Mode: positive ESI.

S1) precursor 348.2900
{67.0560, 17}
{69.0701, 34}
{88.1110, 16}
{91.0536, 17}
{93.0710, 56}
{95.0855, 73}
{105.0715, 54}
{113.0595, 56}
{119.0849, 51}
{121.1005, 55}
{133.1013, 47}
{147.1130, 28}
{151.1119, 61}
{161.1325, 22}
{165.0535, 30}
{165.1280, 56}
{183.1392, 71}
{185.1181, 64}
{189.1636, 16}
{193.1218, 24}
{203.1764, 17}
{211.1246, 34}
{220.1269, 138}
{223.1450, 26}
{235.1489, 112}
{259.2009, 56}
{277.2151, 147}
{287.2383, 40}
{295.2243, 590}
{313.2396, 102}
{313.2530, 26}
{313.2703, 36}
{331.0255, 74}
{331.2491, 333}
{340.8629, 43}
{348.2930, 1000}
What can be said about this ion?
Small ions: 165.1280 C11H17O+, 95.0855 C7H11+, 93.0710 C7H9+. Observed at 2.0 min.

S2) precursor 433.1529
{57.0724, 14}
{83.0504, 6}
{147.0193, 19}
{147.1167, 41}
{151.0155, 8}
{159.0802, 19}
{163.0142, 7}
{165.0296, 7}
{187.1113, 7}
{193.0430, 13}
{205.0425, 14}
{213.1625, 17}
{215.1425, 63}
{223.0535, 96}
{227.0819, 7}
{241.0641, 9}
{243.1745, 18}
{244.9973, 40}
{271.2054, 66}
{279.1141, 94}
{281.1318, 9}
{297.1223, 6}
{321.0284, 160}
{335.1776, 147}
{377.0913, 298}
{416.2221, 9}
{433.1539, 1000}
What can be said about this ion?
Tentative formulas, best first: C24H27NaO4P+, score 0.09. Precursor loses C4H8 to 377.0913, H3PO4 to 335.1776. Small ions: 147.1167 C11H15+. Observed at 2.2 min.

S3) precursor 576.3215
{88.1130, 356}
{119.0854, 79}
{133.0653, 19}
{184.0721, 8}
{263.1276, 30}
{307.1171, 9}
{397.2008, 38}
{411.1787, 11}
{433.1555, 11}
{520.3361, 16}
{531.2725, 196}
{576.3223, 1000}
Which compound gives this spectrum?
Tentative formulas, best first: C26H52NNaO9P+, score 0.18. Small ions: 119.0854 C9H11+, 88.1130 C5H14N+. Observed at 2.1 min.

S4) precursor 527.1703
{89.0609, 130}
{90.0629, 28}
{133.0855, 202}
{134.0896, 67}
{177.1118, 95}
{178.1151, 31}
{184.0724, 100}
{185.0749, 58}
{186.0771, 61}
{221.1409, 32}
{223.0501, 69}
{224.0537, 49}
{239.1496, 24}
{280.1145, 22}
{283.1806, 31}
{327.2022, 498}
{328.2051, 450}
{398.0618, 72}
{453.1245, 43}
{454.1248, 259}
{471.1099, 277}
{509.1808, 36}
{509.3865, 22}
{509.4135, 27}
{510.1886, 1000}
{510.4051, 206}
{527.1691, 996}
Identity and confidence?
Ion formula probably C23H38KO7P2+. Another ion of the same compound would help confirm this. Observed at 2.1 min.

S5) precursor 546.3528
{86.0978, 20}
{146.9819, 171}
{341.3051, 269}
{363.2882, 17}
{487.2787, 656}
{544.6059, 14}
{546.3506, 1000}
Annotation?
Probably LPC 18:0, C26H54NO7P, as [M+Na]+. Observed at 2.2 min.

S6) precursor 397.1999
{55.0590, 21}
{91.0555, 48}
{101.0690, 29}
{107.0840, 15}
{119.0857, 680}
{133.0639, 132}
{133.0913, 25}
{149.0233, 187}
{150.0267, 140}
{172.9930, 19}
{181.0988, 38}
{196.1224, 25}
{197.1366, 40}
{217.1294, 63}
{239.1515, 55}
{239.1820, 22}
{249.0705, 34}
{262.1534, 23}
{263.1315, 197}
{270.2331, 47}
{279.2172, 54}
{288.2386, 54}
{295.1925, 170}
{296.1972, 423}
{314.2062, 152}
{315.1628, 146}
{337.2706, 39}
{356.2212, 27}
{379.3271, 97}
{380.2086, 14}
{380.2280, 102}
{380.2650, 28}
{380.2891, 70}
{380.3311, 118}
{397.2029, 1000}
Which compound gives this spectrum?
Ion formula C24H29O5+; adduct and structure open. This scan alone may not settle the call. Observed at 2.2 min.

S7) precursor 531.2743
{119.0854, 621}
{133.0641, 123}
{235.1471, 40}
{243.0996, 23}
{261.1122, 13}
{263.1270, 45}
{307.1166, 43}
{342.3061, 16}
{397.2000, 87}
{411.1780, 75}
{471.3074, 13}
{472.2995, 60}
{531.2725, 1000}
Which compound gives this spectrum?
Ion formula probably C33H39O6+. Another ion of the same compound would help confirm this. Observed at 2.2 min.

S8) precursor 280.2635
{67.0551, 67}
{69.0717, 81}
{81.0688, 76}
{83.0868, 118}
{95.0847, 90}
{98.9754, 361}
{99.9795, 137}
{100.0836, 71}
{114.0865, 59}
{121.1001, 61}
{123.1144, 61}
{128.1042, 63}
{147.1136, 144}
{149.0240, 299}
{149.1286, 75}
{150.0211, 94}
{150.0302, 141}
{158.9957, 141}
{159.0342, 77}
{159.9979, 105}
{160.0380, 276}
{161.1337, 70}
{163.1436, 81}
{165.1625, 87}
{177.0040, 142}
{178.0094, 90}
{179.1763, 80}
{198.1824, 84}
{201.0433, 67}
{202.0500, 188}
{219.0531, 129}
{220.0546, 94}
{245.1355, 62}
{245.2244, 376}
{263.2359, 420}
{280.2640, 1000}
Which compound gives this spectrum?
Ion formula probably C18H34NO+. Observed at 2.2 min.

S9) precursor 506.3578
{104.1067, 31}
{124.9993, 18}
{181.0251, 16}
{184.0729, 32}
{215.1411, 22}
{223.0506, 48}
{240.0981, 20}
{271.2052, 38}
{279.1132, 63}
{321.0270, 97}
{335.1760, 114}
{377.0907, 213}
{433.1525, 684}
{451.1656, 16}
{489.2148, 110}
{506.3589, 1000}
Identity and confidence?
Ion formula probably C26H53NO6P+. Some main peaks are unassigned, so the spectrum may be mixed. Observed at 2.0 min.

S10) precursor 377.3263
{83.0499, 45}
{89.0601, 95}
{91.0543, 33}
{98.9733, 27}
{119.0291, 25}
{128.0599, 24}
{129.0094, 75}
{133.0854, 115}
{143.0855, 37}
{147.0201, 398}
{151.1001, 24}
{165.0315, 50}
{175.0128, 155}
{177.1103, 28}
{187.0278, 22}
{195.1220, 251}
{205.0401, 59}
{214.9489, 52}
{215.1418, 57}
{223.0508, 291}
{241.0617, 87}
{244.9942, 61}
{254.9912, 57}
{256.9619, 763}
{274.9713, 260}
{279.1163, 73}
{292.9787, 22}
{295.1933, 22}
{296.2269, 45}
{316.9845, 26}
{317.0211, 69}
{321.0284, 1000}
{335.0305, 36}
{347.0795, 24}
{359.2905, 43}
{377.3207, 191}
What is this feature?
Ion formula probably C21H45O5+. Observed at 2.2 min.

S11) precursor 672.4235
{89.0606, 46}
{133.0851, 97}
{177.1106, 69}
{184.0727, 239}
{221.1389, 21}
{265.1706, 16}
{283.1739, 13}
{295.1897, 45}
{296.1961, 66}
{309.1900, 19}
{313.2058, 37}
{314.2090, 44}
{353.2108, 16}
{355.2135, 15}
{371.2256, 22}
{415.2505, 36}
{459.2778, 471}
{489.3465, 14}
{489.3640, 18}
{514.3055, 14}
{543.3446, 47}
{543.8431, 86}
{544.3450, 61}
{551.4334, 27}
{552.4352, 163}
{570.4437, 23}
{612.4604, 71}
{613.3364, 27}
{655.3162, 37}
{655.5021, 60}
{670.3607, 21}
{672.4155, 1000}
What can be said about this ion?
Ion C35H63NO9P+, likely [M+H]+ of C35H62NO9P; structure open. This scan alone may not settle the call. Observed at 2.2 min.

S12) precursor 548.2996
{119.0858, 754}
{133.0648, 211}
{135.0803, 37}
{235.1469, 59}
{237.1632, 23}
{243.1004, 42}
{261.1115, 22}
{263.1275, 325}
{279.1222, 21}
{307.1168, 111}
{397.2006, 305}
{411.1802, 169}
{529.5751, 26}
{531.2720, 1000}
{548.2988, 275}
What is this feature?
Ion C33H42NO6+, likely [M+NH4]+ of C33H38O6; structure open. Observed at 2.1 min.

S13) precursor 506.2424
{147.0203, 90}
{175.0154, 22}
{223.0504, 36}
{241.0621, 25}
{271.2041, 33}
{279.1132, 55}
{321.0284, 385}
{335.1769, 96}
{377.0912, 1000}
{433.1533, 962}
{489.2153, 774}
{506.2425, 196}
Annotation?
Ion C23H42NO7P2+, likely [M+NH4]+ of C23H38O7P2; structure open. Observed at 2.2 min.
Possible structures for C23H38O7P2 [M+NH4]+ (probability): CC(C)(C)c1cc(C(C)(C)C)c(OP2OCC3(CO2)COP(=O)(O)OC3)c(C(C)(C)C)c1 (in silico) 0.18 | other 0.82

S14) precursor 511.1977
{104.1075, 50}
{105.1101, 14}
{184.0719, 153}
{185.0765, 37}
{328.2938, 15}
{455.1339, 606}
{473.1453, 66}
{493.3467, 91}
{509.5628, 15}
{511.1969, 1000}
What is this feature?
Ion C23H38NaO7P2+, likely [M+Na]+ of C23H38O7P2; structure open. Another ion of the same compound would help confirm this. Observed at 2.2 min.

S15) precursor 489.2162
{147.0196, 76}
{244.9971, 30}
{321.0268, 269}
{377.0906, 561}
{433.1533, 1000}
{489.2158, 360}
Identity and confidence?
Ion formula probably C23H39O7P2+. Another ion of the same compound would help confirm this. Observed at 2.1 min.

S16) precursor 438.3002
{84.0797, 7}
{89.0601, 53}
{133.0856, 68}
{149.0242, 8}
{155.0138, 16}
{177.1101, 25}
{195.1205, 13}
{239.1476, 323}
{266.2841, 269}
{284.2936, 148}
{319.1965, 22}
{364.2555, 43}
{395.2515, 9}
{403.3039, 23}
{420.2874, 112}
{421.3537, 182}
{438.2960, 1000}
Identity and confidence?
Ion formula probably C21H45NO6P+. Observed at 2.0 min.

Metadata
Organism: Rattus norvegicus
Run details: genotype: low capacity runner; time: 52 weeks of diet; feeding state: Fed; treatment: caloric restriction 40%; method: reversed phase LC-QTOF; material: plasma
Project: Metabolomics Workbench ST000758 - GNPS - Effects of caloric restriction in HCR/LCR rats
